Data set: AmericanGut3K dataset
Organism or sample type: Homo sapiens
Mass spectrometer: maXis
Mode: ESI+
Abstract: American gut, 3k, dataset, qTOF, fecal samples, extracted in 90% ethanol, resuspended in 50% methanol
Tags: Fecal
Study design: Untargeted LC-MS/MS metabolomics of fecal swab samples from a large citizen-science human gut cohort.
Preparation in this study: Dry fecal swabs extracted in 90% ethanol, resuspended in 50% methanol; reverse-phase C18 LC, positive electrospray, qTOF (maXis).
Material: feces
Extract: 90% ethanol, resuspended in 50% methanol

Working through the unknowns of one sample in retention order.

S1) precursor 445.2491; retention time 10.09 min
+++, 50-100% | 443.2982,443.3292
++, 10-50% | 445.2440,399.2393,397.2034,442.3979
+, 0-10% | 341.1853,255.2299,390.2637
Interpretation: Best ion formula, uncertain: C28H33N2O3+. A better scan would help confirm this. Much of the strong signal is not assigned to this ion.

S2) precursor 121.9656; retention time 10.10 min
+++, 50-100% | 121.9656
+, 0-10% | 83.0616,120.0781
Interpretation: Reads as inorganic or metal-containing ion. A better scan would help confirm this.

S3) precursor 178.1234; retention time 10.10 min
+++, 50-100% | 178.1233 [C11H16NO+ (precursor)]
++, 10-50% | 119.0493 [C8H7O+ loss of C3H9N]
+, 0-10% | 119.0826,156.0381
Interpretation: The ion is C11H16NO+. A better scan would help confirm this.

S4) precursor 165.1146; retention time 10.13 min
+++, 50-100% | 124.0869 [C6H10N3+ loss of C2H3N],165.1123 [C8H13N4+ (precursor)]
++, 10-50% | 148.0860 [C8H10N3+ loss of NH3],125.0774
+, 0-10% | 149.0748,107.0510,146.0704,84.0455,150.0988,146.0974,123.0919 [C7H11N2+ loss of CH2N2],126.0884
Interpretation: Best ion formula, uncertain: C8H13N4+. A better scan would help confirm this.

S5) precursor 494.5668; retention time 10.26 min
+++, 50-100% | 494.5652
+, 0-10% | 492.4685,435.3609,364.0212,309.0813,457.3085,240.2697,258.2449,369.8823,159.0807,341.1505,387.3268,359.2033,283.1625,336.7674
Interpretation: Best ion formula, uncertain: C34H72N+. A better scan would help confirm this.

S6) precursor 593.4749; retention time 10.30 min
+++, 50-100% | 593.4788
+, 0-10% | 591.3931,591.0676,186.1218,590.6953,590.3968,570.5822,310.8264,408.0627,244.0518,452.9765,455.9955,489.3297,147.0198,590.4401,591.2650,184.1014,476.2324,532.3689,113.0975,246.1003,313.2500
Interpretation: Best ion formula, uncertain: C36H65O6+. A better scan would help confirm this.

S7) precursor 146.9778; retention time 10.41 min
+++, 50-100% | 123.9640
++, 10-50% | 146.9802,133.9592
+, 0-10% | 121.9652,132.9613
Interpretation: Reads as inorganic or metal-containing ion.

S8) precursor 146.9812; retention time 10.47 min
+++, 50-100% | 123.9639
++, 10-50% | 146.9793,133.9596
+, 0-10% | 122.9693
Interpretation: Reads as inorganic or metal-containing ion.

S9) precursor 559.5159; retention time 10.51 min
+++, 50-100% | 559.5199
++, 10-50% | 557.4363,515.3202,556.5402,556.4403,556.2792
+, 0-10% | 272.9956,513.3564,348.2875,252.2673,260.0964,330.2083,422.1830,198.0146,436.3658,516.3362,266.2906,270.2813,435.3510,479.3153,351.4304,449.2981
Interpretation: Best ion formula, uncertain: C34H68N2NaO2+. Another ion of the same compound would help confirm this.
